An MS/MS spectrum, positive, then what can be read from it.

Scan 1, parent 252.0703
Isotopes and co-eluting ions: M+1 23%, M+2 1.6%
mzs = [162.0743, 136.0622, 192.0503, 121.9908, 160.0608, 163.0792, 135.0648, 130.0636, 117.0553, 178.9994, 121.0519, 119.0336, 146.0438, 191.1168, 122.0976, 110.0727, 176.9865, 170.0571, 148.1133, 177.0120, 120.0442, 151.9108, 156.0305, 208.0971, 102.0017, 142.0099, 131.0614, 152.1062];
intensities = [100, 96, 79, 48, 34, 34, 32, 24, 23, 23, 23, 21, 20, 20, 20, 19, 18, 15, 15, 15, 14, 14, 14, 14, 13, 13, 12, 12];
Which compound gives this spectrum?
Mass differences fit C2H4O2 to 192.0503. By mass alone: 148.1133 C10H14N+, 122.0976 C8H12N+, 117.0553 C5H9O3+. Eluted at 63 s. Collision energy 15.

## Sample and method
Instrument: Waters SYNAPT G2-S
